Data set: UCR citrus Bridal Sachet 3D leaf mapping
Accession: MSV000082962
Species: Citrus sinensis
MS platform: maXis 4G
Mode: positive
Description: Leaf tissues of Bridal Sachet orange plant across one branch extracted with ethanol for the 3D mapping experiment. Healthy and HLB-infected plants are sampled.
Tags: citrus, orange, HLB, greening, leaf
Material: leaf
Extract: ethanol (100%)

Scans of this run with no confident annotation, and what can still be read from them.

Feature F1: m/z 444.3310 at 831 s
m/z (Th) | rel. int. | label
444.3296 | 41 | C24H46NO6+ precursor
429.3115 | 6 | 
428.3073 | 31 | 
427.3043 | 100 | C24H43O6+
321.2427 | 6 | 
316.1816 | 13 | 
315.1790 | 87 | C16H27O6+ (*c1ccc(OCCOCCOCCOCCOCCO)cc1)
277.2164 | 8 | 
233.1881 | 7 | C16H25O+ (*CCOc1ccc(C(C)(C)CC(C)(C)C)cc1)
209.1174 | 4 | C12H17O3+
177.1123 | 4 | 
165.0903 | 12 | C10H13O2+
147.0790 | 2 | 
133.0849 | 12 | 
122.0649 | 3 | 
121.0635 | 10 | C8H9O+
89.0590 | 6 | 
Assignment: Likely CC(C)(C)CC(C)(C)c1ccc(OCCOCCOCCOCCOCCO)cc1 (C24H42O6, [M+NH4]+).
Structure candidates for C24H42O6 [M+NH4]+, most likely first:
  0.75 CC(C)(C)CC(C)(C)c1ccc(OCCOCCOCCOCCOCCO)cc1
  0.05 CCCCCC(C)(C)c1ccc(OCCOCCOCCOCCOCCO)cc1
  0.20 something else

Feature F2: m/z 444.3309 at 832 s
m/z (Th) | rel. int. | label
444.3301 | 41 | C24H46NO6+ precursor
442.3317 | 2 | 
429.3102 | 5 | 
428.3051 | 25 | 
427.3033 | 100 | C24H43O6+
321.2362 | 4 | 
317.1825 | 2 | 
316.1812 | 9 | 
315.1781 | 71 | C16H27O6+ (*c1ccc(OCCOCCOCCOCCOCCO)cc1)
277.2142 | 7 | 
233.1891 | 8 | C16H25O+ (*CCOc1ccc(C(C)(C)CC(C)(C)C)cc1)
209.1140 | 3 | 
177.1115 | 3 | 
165.0905 | 7 | C10H13O2+
133.0835 | 9 | 
121.0635 | 16 | C8H9O+
89.0586 | 6 | 
Assignment: Likely CC(C)(C)CC(C)(C)c1ccc(OCCOCCOCCOCCOCCO)cc1 (C24H42O6, [M+NH4]+). Likely class: Benzene and substituted derivatives.
Structure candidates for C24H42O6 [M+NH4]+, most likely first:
  0.75 CC(C)(C)CC(C)(C)c1ccc(OCCOCCOCCOCCOCCO)cc1
  0.05 CCCCCC(C)(C)c1ccc(OCCOCCOCCOCCOCCO)cc1
  0.20 something else

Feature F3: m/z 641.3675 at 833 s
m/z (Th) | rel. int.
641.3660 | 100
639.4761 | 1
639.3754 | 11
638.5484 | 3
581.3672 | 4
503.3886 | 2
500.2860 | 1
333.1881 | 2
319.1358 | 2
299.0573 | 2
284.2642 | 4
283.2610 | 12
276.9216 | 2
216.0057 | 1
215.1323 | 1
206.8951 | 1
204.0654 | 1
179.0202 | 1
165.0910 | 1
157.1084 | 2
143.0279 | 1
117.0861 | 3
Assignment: Ion formula C32H58KO10+; adduct and structure open. Another ion of the same compound would help confirm this.

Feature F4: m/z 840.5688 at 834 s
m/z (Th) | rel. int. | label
840.5696 | 100 | C42H82NO15+ precursor
824.5469 | 7 | 
823.5524 | 14 | 
820.2273 | 5 | 
713.4426 | 5 | 
670.4196 | 7 | 
669.4166 | 20 | 
523.2787 | 3 | 
303.1356 | 4 | C21H19O2+
287.1415 | 3 | C21H19O+
278.2296 | 3 | C14H32NO4+
277.2123 | 17 | 
233.1897 | 22 | C16H25O+
221.1391 | 4 | C10H21O5+
209.1207 | 5 | 
199.0935 | 6 | 
165.0983 | 4 | 
149.0936 | 3 | 
147.0799 | 5 | C10H11O+
133.0857 | 11 | C6H13O3+
121.0643 | 5 | C8H9O+
89.0598 | 6 | C4H9O2+
Assignment: Ion formula C42H82NO15+; adduct and structure open. This scan alone may not settle the call.

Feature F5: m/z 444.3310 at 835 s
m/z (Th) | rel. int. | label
444.3299 | 48 | C24H46NO6+ precursor
429.3073 | 5 | 
428.3064 | 33 | 
427.3036 | 100 | C24H43O6+
317.1795 | 3 | 
316.1792 | 12 | 
315.1782 | 83 | C16H27O6+ (*c1ccc(OCCOCCOCCOCCOCCO)cc1)
278.2171 | 2 | 
277.2153 | 8 | 
233.1895 | 6 | C16H25O+ (*CCOc1ccc(C(C)(C)CC(C)(C)C)cc1)
227.1277 | 2 | 
209.1165 | 3 | 
177.1111 | 5 | 
165.0892 | 10 | C10H13O2+
147.0792 | 3 | 
133.0835 | 10 | 
121.0629 | 8 | C8H9O+
89.0583 | 7 | 
Assignment: Likely CC(C)(C)CC(C)(C)c1ccc(OCCOCCOCCOCCOCCO)cc1 (C24H42O6, [M+NH4]+). Likely class: Benzene and substituted derivatives.
Structure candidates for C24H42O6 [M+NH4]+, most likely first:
  0.75 CC(C)(C)CC(C)(C)c1ccc(OCCOCCOCCOCCOCCO)cc1
  0.05 CCCCCC(C)(C)c1ccc(OCCOCCOCCOCCOCCO)cc1
  0.20 something else

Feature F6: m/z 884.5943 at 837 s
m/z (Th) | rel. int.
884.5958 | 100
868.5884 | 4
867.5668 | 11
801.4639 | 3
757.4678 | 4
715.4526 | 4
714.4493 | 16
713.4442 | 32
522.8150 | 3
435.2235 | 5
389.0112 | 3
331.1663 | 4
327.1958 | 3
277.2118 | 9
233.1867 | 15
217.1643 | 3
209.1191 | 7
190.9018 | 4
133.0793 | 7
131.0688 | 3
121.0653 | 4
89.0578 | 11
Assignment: Neutral losses: NH3 to 867.5668.

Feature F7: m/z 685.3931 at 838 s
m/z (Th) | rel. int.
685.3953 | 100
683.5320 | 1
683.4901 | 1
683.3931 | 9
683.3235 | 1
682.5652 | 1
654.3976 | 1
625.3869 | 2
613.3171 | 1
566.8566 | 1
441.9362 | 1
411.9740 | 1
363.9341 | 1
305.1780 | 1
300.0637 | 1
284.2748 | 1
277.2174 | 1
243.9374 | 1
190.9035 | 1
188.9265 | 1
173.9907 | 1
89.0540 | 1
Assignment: Ion formula C34H62KO11+; adduct and structure open. Another ion of the same compound would help confirm this.

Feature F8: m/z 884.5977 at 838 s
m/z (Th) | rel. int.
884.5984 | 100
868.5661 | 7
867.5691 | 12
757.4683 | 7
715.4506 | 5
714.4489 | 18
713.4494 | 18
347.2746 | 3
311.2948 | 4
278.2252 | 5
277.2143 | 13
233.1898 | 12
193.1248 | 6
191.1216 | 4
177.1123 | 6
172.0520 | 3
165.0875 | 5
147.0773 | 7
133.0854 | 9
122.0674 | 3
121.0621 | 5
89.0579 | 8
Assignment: Neutral losses: NH3 to 867.5691. By mass alone: 89.0579 C4H9O2+. Commonly read as 89.0579 (polyethylene glycol unit), though other structures fit.

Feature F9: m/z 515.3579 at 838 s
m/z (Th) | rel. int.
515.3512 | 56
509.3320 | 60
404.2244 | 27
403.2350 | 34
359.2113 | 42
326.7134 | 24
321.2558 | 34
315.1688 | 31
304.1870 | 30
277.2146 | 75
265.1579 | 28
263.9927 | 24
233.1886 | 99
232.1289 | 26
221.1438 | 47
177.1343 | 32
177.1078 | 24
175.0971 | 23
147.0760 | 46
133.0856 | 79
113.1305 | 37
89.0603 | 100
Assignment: Best ion formula, uncertain: C28H51O8+. Much of the strong signal is not assigned to this ion.

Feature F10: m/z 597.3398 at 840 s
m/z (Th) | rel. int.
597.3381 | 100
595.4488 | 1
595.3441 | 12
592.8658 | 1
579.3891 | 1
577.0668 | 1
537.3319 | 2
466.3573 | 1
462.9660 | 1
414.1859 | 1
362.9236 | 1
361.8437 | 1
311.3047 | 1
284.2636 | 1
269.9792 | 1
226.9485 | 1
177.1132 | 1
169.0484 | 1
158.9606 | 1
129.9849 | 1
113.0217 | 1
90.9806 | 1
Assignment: Ion formula C30H54KO9+; adduct and structure open. Another ion of the same compound would help confirm this.

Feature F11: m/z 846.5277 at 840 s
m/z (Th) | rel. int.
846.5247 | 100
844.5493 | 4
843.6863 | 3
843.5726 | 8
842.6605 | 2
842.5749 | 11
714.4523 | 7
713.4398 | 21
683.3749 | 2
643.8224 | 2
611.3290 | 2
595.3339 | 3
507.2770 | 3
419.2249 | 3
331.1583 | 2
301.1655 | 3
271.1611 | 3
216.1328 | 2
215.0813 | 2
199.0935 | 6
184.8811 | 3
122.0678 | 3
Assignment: Ion formula C36H80NO20+; adduct and structure open. Another ion of the same compound would help confirm this.

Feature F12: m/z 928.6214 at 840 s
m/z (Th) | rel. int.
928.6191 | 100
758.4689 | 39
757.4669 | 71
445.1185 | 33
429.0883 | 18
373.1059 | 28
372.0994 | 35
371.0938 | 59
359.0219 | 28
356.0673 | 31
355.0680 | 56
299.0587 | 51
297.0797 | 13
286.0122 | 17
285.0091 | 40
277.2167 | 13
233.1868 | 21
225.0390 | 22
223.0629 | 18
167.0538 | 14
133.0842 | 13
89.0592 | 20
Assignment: By mass alone: 89.0592 C4H9O2+. Commonly read as 89.0592 (polyethylene glycol unit), though other structures fit.

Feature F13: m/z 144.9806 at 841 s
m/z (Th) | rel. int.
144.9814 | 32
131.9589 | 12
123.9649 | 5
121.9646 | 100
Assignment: Likely inorganic or metal-containing ion. This scan alone may not settle the call.

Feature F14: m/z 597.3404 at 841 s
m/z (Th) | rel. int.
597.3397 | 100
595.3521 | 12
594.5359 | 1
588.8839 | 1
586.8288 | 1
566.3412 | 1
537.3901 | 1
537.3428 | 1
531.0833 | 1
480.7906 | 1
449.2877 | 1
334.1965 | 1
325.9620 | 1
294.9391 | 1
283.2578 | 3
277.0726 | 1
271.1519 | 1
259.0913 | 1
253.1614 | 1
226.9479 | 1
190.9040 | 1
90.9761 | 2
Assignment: Ion formula C30H54KO9+; adduct and structure open. Another ion of the same compound would help confirm this.

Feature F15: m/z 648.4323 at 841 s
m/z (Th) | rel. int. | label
648.4318 | 100 | C33H62NO11+ precursor
645.4942 | 11 | 
640.9166 | 11 | 
582.3695 | 19 | 
581.3638 | 82 | C32H53O9+
566.1840 | 13 | 
467.3208 | 13 | C23H47O9+
451.2318 | 11 | 
449.2902 | 13 | 
321.2500 | 12 | 
312.9431 | 16 | 
277.2148 | 24 | C18H29O2+
277.1891 | 13 | 
239.1136 | 17 | 
216.9218 | 13 | 
177.1044 | 15 | 
152.9706 | 12 | 
133.0824 | 13 | 
117.0919 | 12 | C6H13O2+
117.0643 | 12 | 
107.9626 | 13 | 
89.0583 | 15 | C4H9O2+
Assignment: Best ion formula, uncertain: C33H62NO11+. This spectrum alone may not be enough to confirm it.
